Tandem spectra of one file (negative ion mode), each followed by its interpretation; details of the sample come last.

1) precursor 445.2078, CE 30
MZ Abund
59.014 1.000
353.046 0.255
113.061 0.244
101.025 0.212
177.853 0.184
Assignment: Ion formula probably C21H33O10-. A better scan would help confirm this. The spectrum may be mixed. Retention time: 896 s.
Annotated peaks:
  113.061 = C6H9O2-
  101.025 = C4H5O3-
  59.014 = C2H3O2-

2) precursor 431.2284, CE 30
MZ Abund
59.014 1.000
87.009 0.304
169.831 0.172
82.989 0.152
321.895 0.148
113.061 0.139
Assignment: Ion formula C21H35O9-; adduct and structure open. A better scan would help confirm this. The spectrum may be mixed. Retention time: 896 s.
Annotated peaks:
  113.061 = C6H9O2-
  87.009 = C3H3O3-
  59.014 = C2H3O2-

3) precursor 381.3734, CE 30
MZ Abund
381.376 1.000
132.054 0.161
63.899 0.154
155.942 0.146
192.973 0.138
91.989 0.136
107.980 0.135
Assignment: Ion formula probably C25H49O2-. The spectrum may be mixed. Retention time: 896 s.

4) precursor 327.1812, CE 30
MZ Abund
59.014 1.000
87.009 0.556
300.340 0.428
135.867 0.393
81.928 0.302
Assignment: Ion formula probably C17H27O6-. The spectrum may be mixed. Retention time: 898 s.
Annotated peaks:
  87.009 = C3H3O3-
  59.014 = C2H3O2-

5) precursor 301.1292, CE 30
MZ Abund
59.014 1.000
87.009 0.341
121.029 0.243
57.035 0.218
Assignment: Ion formula probably C14H21O7-. The spectrum may be mixed. Retention time: 896 s.
Annotated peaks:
  121.029 = C7H5O2-
  87.009 = C3H3O3-
  59.014 = C2H3O2-
  57.035 = C3H5O-

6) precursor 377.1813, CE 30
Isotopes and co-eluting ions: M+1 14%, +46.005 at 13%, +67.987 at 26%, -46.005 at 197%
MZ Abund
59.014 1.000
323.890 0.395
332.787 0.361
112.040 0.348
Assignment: Ion formula probably C17H29O9-. Some main peaks are unassigned, so the spectrum may be mixed. Retention time: 898 s.

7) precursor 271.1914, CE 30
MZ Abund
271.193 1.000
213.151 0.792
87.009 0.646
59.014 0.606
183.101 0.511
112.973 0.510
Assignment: Ion formula probably C15H27O4-. The spectrum may be mixed. Retention time: 898 s.

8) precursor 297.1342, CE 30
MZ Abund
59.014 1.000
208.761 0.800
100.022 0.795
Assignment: Ion formula probably C15H21O6-. A better scan would help confirm this. The spectrum may be mixed. Retention time: 897 s.

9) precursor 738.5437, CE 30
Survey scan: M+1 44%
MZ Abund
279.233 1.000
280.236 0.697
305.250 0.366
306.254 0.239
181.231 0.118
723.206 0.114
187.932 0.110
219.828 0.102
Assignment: Ion C42H77NO7P-, likely [M-H]- of C42H78NO7P; structure open. Retention time: 896 s.

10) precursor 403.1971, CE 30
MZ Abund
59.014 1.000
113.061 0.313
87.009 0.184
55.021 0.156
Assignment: Ion formula probably C19H31O9-. The spectrum may be mixed. Retention time: 896 s.
Annotated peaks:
  113.061 = C6H9O2-
  87.009 = C3H3O3-
  59.014 = C2H3O2-

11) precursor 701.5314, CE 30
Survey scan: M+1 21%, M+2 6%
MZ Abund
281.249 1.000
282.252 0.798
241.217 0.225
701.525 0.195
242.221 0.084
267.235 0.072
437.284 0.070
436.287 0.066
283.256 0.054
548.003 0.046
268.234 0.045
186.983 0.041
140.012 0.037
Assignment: [M-H]- of PE O-34:2, C39H76NO7P. The selected precursor is its M+1 isotope peak. Retention time: 897 s.

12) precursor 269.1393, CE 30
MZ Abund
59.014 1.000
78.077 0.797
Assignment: Ion formula probably C14H21O5-. A better scan would help confirm this. The spectrum may be mixed. Retention time: 898 s.
Annotated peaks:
  59.014 = C2H3O2-

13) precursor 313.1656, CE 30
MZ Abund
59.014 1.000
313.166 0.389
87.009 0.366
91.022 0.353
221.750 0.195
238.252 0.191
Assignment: Ion formula probably C16H25O6-. The spectrum may be mixed. Retention time: 898 s.
Annotated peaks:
  313.166 = precursor
  87.009 = C3H3O3-
  59.014 = C2H3O2-

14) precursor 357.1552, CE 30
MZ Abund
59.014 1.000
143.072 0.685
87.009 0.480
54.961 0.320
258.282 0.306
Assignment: Ion formula probably C17H25O8-. The spectrum may be mixed. Retention time: 897 s.
Annotated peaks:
  143.072 = C7H11O3-
  87.009 = C3H3O3-
  59.014 = C2H3O2-

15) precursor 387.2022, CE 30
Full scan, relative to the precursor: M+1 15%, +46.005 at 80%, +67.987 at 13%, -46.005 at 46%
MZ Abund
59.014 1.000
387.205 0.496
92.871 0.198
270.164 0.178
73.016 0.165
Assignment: Ion formula probably C19H31O8-. Retention time: 896 s.
Annotated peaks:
  387.205 = precursor
  59.014 = C2H3O2-

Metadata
Species: Caenorhabditis elegans
MS platform: Thermo Orbitrap ID-X Tribrid
Medium: NGM plates with OP50, 51 mM NaCl
Material: whole worms (day 1 adults)
Genotype: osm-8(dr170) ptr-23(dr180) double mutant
Method: negative mode lipidomics, C18
Time: day 1 adult
Sample metadata: sample source: C.Elegans tissue
Study: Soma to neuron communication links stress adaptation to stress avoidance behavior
